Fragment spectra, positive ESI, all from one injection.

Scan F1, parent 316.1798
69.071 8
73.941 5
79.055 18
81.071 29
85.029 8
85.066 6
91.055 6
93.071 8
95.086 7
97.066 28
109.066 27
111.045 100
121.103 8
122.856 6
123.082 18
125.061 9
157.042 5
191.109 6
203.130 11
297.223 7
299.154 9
C15H26NO6+; most likely C15H22O6 as [M+NH4]+. No structure assigned. A better scan would help confirm this. Observed at 6.1 min.

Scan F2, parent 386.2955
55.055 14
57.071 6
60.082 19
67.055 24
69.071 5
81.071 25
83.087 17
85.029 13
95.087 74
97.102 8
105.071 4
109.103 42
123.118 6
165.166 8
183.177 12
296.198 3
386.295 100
Best ion formula, uncertain: C21H40NO5+. A better scan would help confirm this. Observed at 6.1 min.

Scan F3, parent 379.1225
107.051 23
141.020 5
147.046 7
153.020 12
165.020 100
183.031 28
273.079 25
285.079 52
C22H19O6+; most likely C22H18O6 as [M+H]+. No structure assigned. A better scan would help confirm this. Observed at 6.2 min.
Ranked candidates for C22H18O6 [M+H]+: Phelligrin A, O=C1CC(c2ccc(O)cc2)Oc2cc(O)c(Cc3ccccc3O)c(O)c21 (0.13) | O=C1CC(c2ccc(O)cc2)Oc2c(Cc3ccc(O)cc3)c(O)cc(O)c21 (0.04) | O=C1CC(c2ccc(O)cc2)Oc2c(Cc3ccccc3O)c(O)cc(O)c21 (in silico) (0.03) | other (0.80)

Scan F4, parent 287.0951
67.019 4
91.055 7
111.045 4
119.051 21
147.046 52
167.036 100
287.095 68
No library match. Tentative formulas, best first: C13H19O5S+, score 0.55. If right, neutral C13H18O5S, [M+H]+. Observed at 6.2 min.

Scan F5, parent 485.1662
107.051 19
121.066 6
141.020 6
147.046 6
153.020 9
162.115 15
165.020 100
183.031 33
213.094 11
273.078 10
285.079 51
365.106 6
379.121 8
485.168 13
Best ion formula, uncertain: C29H25O7+. Observed at 6.1 min.

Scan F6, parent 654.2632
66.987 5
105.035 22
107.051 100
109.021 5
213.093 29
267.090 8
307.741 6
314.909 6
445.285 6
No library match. Tentative formulas, best first: C28H48NO12S2+, score 0.16. Observed at 6.1 min.

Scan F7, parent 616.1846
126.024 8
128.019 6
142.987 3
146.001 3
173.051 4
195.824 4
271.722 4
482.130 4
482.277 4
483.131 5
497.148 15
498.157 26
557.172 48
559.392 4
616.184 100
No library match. Tentative formulas, best first: C30H34NO11S+, score 0.10. Observed at 6.2 min.

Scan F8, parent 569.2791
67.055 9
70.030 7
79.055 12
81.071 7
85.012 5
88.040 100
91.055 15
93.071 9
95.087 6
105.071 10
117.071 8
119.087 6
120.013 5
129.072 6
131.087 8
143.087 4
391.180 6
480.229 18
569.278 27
C28H45N2O6S2+; most likely C28H44N2O6S2 as [M+H]+. No structure assigned. Observed at 6.2 min.

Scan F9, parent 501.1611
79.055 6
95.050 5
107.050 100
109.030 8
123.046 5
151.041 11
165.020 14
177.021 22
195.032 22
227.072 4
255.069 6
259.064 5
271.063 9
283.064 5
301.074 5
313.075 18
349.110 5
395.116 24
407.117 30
C29H25O8+; most likely C29H24O8 as [M+H]+. No structure assigned. A better scan would help confirm this. Observed at 6.2 min.

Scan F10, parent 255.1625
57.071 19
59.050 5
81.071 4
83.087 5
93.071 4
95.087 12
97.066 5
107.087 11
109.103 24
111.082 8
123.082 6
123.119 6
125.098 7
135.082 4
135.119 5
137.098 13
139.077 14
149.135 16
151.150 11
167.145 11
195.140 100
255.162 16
C14H23O4+; most likely C14H22O4 as [M+H]+. No structure assigned. Observed at 6.2 min.

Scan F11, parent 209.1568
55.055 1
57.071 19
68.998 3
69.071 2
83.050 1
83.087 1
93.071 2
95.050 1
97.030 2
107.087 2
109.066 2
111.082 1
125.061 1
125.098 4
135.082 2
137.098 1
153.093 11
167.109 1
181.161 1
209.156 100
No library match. No confident formula. Neutral losses: C4H8 to 153.093. By mass alone: 125.098 C8H13O+, 107.087 C8H11+, 93.071 C7H9+, 83.087 C6H11+, 69.071 C5H9+, 57.071 C4H9+, 55.055 C4H7+. Observed at 6.2 min.

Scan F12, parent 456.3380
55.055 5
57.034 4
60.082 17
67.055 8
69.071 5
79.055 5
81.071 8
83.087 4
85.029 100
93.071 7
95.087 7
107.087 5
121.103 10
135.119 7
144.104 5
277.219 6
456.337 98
C25H46NO6+; most likely C25H45NO6 as [M+H]+. No structure assigned. A better scan would help confirm this. Observed at 6.1 min.

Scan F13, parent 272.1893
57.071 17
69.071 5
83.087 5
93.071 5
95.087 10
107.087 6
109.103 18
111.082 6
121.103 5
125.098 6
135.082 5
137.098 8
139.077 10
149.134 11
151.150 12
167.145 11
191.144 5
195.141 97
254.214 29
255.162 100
C14H26NO4+; most likely C14H22O4 as [M+NH4]+. No structure assigned. Some main peaks are unassigned, so the spectrum may be mixed. Observed at 6.2 min.

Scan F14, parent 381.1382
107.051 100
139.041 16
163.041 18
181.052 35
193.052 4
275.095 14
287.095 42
C22H21O6+; most likely C22H20O6 as [M+H]+. No structure assigned. A better scan would help confirm this. Observed at 6.2 min.
Ranked candidates for C22H20O6 [M+H]+: O=C(CCc1ccc(O)cc1)c1c(O)cc(O)c(Cc2ccccc2O)c1O (in silico) (0.14) | CC(=O)c1c(O)c(Cc2ccccc2O)c(O)c(Cc2ccccc2O)c1O (0.03) | other (0.83)

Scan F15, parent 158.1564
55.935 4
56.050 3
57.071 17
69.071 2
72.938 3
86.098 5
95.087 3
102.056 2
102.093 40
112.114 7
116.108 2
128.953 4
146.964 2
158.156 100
C9H20NO+; most likely C9H19NO as [M+H]+. No structure assigned. A better scan would help confirm this. Observed at 6.2 min.
Ranked candidates for C9H19NO [M+H]+: N,N-dibutylformamide, CCCCN(C=O)CCCC (0.10) | other (0.90)

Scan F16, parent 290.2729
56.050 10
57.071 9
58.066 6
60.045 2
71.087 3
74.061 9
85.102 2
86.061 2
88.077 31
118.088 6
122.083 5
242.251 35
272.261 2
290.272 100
C16H36NO3+; most likely C16H35NO3 as [M+H]+. No structure assigned. Class: Organonitrogen compounds. A better scan would help confirm this. Observed at 6.1 min.
Ranked candidates for C16H35NO3 [M+H]+: N,N-bis(2-hydroxyethyl)dodecan-1-amine oxide, CCCCCCCCCCCC[N+]([O-])(CCO)CCO (0.44) | other (0.56)

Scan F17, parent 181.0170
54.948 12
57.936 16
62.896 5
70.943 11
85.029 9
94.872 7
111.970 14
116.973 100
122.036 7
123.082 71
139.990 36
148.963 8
Likely inorganic or metal-containing ion. Observed at 6.1 min.

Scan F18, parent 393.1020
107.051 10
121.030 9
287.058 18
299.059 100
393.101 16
C22H17O7+; most likely C22H16O7 as [M+H]+. No structure assigned. A better scan would help confirm this. Observed at 6.2 min.

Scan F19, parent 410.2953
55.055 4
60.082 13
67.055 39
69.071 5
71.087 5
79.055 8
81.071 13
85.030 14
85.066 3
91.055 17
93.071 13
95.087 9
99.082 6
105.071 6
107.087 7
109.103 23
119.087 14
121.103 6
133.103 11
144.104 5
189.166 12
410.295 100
C23H40NO5+; most likely C23H39NO5 as [M+H]+. No structure assigned. A better scan would help confirm this. Observed at 6.2 min.

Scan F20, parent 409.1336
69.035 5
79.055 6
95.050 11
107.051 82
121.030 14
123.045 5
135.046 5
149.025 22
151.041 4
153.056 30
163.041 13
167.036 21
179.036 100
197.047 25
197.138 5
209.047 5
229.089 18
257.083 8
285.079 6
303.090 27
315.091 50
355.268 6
C23H21O7+; most likely C23H20O7 as [M+H]+. No structure assigned. A better scan would help confirm this. Observed at 6.1 min.

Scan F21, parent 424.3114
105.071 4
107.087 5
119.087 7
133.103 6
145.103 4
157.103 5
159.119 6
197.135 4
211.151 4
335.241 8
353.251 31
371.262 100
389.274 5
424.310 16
C24H42NO5+; most likely C24H38O5 as [M+NH4]+. No structure assigned. Class: Steroids and steroid derivatives. A better scan would help confirm this. Observed at 6.2 min.
Ranked candidates for C24H38O5 [M+NH4]+: 3-Dehydrocholic acid, CC(CCC(=O)O)C1CCC2C3C(O)CC4CC(=O)CCC4(C)C3CC(O)C12C (0.39) | CC(CCC(=O)O)C1CCC2C3CCC4CC(O)CC(=O)C4(C)C3CC(O)C12C (0.06) | 6beta,12alpha-Dihydroxy-3-oxo-5beta-cholan-24-oic Acid, CC(CCC(=O)O)C1CCC2C3CC(O)C4CC(=O)CCC4(C)C3CC(O)C12C (0.04) | other (0.51)

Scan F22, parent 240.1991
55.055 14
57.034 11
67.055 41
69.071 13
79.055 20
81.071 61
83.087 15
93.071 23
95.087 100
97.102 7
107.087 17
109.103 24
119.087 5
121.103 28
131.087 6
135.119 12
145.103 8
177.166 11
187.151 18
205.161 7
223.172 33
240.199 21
Ion formula C14H26NO2+; adduct and structure open. A better scan would help confirm this. Observed at 6.1 min.

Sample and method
Source: Mus musculus
Acquired on: Q Exactive
Title: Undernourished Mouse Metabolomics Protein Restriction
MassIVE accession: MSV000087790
